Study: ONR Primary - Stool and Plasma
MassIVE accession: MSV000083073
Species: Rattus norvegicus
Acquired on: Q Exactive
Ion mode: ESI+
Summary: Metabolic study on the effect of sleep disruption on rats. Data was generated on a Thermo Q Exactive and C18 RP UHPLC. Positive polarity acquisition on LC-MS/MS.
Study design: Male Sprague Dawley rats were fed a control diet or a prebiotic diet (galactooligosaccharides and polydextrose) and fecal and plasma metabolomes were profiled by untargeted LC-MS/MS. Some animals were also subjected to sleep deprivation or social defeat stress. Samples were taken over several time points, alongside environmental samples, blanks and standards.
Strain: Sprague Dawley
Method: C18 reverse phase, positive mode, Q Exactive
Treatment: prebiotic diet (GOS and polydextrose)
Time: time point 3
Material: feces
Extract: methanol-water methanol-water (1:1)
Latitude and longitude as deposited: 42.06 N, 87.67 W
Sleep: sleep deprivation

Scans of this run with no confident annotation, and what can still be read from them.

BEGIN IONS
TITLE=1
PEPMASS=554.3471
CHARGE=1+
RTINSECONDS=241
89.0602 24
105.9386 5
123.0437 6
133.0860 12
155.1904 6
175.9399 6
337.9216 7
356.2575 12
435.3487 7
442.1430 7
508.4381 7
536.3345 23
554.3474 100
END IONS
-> Small ions: 133.0860 C6H13O3+, 89.0602 C4H9O2+. Candidate ion formulas, none certain: C26H53NO9P+, score 0.40.

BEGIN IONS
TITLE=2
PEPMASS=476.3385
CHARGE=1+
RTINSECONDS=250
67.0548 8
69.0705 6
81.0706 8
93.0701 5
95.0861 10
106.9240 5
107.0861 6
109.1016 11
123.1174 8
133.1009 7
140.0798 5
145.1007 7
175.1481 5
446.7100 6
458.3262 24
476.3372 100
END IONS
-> Candidate ion formulas, none certain: C28H46NO5+, score 0.80. Under C28H46NO5+: fragments: 458.3262 C28H44NO4+, 175.1481 C13H19+, 145.1007 C11H13+, 133.1009 C10H13+, 123.1174 C9H15+, 109.1016 C8H13+, 107.0861 C8H11+, 95.0861 C7H11+, 93.0701 C7H9+, 81.0706 C6H9+, 69.0705 C5H9+, 67.0548 C5H7+.

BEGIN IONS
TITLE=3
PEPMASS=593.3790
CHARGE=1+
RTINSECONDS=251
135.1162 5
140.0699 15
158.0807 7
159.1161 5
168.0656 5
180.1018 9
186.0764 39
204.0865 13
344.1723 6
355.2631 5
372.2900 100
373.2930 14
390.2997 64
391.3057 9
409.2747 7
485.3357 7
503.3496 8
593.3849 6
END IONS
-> Mass differences fit C8H13NO5 to 390.2997. Small ions: 168.0656 C8H10NO3+.

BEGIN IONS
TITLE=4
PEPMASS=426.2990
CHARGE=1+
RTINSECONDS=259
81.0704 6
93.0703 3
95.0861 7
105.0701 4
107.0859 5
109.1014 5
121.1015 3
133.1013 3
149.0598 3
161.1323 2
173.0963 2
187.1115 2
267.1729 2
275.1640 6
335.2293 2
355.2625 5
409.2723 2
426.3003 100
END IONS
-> Tentative composition C27H40NO3+. (p = 0.68).
Peak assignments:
- 426.3003 precursor
- 409.2723 C27H37O3+
- 355.2625 C24H35O2+
- 275.1640 C17H23O3+
- 187.1115 C13H15O+
- 173.0963 C12H13O+
- 161.1323 C12H17+
- 149.0598 C9H9O2+
- 133.1013 C10H13+
- 121.1015 C9H13+
- 109.1014 C8H13+
- 107.0859 C8H11+
- 105.0701 C8H9+
- 95.0861 C7H11+
- 93.0703 C7H9+
- 81.0704 C6H9+

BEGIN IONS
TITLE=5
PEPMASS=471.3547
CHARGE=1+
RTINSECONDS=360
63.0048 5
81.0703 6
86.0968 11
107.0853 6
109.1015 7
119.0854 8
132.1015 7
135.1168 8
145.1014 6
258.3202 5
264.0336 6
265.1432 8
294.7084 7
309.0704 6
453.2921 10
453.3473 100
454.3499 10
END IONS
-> Candidate ion formulas, none certain: C22H52N2O6P+, score 0.78; C27H48N2NaO3+, score 0.14. Under C22H52N2O6P+: fragment formulas: 453.3473 C22H50N2O5P+, 145.1014 C11H13+, 135.1168 C10H15+, 132.1015 C6H14NO2+, 119.0854 C9H11+, 109.1015 C8H13+, 107.0853 C8H11+, 86.0968 C5H12N+, 81.0703 C6H9+.

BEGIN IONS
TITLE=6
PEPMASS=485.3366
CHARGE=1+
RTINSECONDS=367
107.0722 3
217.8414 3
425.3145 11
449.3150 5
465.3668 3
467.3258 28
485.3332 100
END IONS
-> Mass differences fit H2O to 467.3258, 2 H2O to 449.3150.

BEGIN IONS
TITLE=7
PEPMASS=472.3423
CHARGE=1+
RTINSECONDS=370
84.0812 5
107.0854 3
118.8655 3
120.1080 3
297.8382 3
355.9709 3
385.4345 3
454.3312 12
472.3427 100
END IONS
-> Tentative composition C29H46NO4+. (p = 0.76).
Peak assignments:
- 472.3427 precursor
- 454.3312 C29H44NO3+
- 107.0854 C8H11+
- 84.0812 C5H10N+

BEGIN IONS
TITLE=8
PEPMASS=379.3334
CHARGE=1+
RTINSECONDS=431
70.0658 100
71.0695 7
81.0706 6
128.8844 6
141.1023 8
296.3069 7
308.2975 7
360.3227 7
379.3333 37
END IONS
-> Tentative composition C23H43N2O2+. This scan alone may not settle the call. (p = 0.88).
Peak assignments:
- 379.3333 precursor
- 141.1023 C7H13N2O+
- 81.0706 C6H9+
- 70.0658 C4H8N+
